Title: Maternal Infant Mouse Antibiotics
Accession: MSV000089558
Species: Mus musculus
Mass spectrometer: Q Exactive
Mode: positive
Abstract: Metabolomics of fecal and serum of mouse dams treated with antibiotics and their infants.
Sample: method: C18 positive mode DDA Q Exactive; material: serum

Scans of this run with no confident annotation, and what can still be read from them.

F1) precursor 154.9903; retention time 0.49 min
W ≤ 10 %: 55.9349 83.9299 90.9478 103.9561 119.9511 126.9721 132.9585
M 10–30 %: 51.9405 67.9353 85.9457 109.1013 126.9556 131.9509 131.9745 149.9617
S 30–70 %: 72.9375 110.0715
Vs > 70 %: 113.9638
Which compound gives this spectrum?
Likely inorganic or metal-containing ion.

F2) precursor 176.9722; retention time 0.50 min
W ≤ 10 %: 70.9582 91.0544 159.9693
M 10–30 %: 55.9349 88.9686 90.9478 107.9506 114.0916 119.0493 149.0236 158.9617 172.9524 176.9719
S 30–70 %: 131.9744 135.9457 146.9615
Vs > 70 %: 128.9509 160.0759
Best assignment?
Likely iron adduct ion: FeC3H7NO4+.

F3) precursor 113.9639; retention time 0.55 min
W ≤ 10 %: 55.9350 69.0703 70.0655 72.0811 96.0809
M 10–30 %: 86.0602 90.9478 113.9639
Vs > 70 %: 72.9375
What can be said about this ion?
Likely iron adduct ion: FeC2H4NO+.

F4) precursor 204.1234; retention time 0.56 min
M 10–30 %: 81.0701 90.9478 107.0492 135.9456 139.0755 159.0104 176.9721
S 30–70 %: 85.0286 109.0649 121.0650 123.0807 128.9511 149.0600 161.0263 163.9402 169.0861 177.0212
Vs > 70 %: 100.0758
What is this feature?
Ion formula probably C9H18NO4+.
Fragment ions: 81.0701 = C6H9+ loss of C3H9NO4; 85.0286 = C4H5O2+ loss of C5H13NO2; 107.0492 = C7H7O+ loss of C2H11NO3; 109.0649 = C7H9O+ loss of C2H9NO3; 121.0650 = C8H9O+ loss of CH9NO3; 123.0807 = C8H11O+ loss of CH7NO3; 139.0755 = C8H11O2+ loss of CH7NO2; 169.0861 = C9H13O3+ loss of H2O + NH3

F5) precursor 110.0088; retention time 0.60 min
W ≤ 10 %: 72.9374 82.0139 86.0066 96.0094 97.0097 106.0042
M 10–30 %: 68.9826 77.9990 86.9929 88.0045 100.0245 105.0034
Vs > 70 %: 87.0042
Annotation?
Likely magnesium adduct ion: MgC3H4NO2+.

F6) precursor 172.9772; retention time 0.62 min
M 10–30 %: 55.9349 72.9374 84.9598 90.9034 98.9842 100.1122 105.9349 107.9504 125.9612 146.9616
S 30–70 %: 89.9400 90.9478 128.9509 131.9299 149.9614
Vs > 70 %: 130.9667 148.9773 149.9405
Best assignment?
Likely inorganic or metal-containing ion.

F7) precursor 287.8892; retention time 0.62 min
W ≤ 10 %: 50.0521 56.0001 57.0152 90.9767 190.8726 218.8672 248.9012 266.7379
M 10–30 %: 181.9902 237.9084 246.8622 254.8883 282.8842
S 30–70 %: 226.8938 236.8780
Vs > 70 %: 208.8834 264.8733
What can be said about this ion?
Likely inorganic or metal-containing ion.

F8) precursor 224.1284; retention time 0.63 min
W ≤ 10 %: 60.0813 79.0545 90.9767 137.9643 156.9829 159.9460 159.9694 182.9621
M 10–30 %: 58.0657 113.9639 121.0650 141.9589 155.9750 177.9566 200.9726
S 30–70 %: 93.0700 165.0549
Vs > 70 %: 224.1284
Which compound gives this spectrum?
Composition C12H18NO3+; not identified further.
